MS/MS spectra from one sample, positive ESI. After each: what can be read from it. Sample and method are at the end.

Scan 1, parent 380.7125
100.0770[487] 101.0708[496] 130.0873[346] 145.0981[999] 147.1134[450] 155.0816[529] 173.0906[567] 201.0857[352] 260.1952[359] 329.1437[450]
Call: Fragments with one fitting formula: 101.0708 C4H9N2O+. Formula: undetermined. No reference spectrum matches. RT = 2.3 min

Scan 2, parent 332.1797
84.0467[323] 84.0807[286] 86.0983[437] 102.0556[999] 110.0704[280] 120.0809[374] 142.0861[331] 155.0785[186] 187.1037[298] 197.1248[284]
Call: Tentative composition C14H26N3O6+. RT = 2.3 min

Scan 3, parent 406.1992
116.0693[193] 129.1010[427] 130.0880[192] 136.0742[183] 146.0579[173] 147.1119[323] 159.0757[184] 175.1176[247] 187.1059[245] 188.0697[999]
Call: Fragments with one fitting formula: 159.0757 C6H11N2O3+, 147.1119 C6H15N2O2+. Formula: undetermined. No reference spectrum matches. RT = 2.3 min

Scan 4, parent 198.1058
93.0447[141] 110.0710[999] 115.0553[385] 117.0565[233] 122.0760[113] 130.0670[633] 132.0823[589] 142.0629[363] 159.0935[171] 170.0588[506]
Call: Fragments with one fitting formula: 110.0710 C5H8N3+, 93.0447 C5H5N2+. Formula: undetermined. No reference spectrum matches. RT = 2.4 min

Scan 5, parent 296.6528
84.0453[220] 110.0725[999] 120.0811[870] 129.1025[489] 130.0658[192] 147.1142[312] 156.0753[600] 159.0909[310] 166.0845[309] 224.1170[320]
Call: Fragments with one fitting formula: 84.0453 C4H6NO+. Formula: undetermined. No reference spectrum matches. RT = 2.4 min

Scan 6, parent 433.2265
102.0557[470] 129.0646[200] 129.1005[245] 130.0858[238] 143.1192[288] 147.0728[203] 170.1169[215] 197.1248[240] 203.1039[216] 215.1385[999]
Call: Fragments with one fitting formula: 102.0557 C4H8NO2+. Formula: undetermined. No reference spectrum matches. RT = 2.4 min

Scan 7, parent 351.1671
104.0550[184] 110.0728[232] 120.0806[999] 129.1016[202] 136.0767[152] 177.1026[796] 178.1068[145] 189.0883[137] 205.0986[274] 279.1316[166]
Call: Fragments with one fitting formula: 120.0806 C8H10N+. Formula: undetermined. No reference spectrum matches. RT = 2.4 min

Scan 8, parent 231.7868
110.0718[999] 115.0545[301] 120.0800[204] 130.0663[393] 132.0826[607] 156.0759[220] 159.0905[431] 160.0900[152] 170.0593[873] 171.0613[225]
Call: Formula: undetermined. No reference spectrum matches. RT = 2.4 min

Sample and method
Source: Mus musculus
Instrument: maXis 4G
Material: ileum
Treatment: glycocholic acid gavage
Extract: methanol-water (7:3)
Project: Bile acids gavage experiment
Repository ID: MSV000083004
